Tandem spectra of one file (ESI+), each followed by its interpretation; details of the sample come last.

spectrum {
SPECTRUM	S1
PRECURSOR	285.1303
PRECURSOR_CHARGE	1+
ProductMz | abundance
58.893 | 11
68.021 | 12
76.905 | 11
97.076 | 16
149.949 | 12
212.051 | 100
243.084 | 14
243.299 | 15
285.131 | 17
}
Losses from the precursor: C3H6 to 243.084. Elutes at 28.5 min. Collision energy 30.

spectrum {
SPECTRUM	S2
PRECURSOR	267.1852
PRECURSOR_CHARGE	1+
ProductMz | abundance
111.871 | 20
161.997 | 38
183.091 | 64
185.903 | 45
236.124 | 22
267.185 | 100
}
Tentative composition C18H23N2+. The spectrum may be mixed. Elutes at 28.5 min. Collision energy 30.

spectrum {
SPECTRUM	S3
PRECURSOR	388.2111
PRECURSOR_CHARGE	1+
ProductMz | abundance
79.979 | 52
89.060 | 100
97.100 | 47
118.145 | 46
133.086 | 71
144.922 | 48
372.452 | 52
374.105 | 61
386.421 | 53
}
Tentative composition C22H30NO5+. Some main peaks are unassigned, so the spectrum may be mixed. The spectrum may be mixed. Elutes at 28.5 min. Collision energy 30.

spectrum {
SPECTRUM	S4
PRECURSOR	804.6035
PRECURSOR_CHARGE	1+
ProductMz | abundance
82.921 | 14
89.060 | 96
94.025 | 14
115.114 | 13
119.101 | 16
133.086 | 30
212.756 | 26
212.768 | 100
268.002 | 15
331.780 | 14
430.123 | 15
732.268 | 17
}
Low-mass fragments fit 133.086 C6H13O3+, 89.060 C4H9O2+. Often a marker: 133.086 (polyethylene glycol unit), 89.060 (polyethylene glycol unit); isomers are possible. Elutes at 28.5 min. Collision energy 30.

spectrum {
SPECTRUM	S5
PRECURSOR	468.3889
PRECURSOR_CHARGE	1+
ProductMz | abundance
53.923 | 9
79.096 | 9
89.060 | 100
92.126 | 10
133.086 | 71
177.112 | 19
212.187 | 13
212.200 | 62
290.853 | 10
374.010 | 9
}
Likely formula C24H50O7 ([M+NH4]+, ion C24H54NO7+). (p = 0.75). Elutes at 28.5 min. Collision energy 30.
Ranked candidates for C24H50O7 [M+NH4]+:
- Hexaethylene glycol monododecyl ether, CCCCCCCCCCCCOCCOCCOCCOCCOCCOCCO 36%
- CCCCCCCCCCOCCOCCOCCOCCOCCOCCOCC 6%
- other 58%

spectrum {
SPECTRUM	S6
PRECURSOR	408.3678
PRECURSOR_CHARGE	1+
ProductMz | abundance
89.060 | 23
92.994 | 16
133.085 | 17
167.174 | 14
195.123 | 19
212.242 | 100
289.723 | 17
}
Tentative composition C22H50NO5+. The call may need more than this one scan. Some main peaks are unassigned, so the spectrum may be mixed. Elutes at 28.5 min. Collision energy 30.

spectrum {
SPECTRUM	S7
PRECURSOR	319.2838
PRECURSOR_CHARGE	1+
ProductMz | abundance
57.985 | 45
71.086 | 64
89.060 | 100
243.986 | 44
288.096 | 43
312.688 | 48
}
Tentatively Triethylene Glycol Monododecyl Ether, CCCCCCCCCCCCOCCOCCOCCO or a related isomer (C18H38O4, [M+H]+). Some main peaks are unassigned, so the spectrum may be mixed. Elutes at 28.5 min. Collision energy 30.

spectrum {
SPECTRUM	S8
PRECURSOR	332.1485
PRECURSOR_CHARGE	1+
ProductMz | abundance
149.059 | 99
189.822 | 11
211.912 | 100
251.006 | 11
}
Tentative composition C18H22NO5+. Elutes at 28.5 min. Collision energy 30.

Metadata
Mass spectrometer: Thermo Q Exactive HF-X Orbitrap
Preparation in this study: Plasma fractionated by FPLC (Superose 6); lipids extracted with MTBE/methanol/water with SPLASH internal standard; reversed-phase C30 LC-MS, Q Exactive HF-X, polarity switching, 200-1400 m/z.
Method: reversed phase C30, polarity switching
Run type: pooled QC
Sample metadata: material: Blood (plasma); chromatography: Reversed phase; Thermo Accucore C30 (150 x 2.1 mm, 2.6 µm); sample source: Plasma VLDL Fraction
Title: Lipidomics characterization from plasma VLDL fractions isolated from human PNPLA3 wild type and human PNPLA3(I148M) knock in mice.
